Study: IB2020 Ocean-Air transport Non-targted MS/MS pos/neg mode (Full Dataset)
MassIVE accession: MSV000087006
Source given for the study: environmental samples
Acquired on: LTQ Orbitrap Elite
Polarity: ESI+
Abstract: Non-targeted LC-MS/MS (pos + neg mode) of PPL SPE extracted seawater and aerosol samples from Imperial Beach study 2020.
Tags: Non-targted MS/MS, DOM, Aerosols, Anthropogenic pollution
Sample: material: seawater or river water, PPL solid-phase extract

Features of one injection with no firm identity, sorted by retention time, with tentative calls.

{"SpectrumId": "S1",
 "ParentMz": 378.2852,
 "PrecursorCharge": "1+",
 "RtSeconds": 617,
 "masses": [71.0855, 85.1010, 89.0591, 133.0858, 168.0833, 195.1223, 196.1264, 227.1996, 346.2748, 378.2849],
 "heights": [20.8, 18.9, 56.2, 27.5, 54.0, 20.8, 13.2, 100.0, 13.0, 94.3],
 "ann": ["C5H11+", "C6H13+", "C4H9O2+", "C6H13O3+", "", "C8H19O5+ loss of C11H21NO", "", "C14H27O2+ loss of C5H13NO4", "", "C19H40NO6+ (precursor)"]}
Result: Best ion formula, uncertain: C19H40NO6+.

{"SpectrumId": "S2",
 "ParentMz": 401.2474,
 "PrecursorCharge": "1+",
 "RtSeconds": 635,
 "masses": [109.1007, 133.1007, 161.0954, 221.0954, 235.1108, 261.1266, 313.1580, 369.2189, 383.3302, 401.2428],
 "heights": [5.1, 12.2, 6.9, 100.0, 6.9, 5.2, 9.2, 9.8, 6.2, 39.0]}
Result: Ranked ion formulas (unconfirmed): C28H33O2+ (81% of fragment height). If C28H33O2+: fragments: 369.2189 C27H29O+, 313.1580 C23H21O+, 261.1266 C19H17O+, 235.1108 C17H15O+, 221.0954 C16H13O+, 161.0954 C11H13O+, 133.1007 C10H13+, 109.1007 C8H13+.

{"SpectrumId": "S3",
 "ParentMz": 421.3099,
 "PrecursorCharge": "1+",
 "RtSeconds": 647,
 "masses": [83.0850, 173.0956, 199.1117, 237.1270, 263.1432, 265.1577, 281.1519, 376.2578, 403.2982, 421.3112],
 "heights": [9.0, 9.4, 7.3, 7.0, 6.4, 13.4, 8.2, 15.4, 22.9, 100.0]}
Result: Neutral losses: H2O to 403.2982. Small ions: 83.0850 C6H11+.
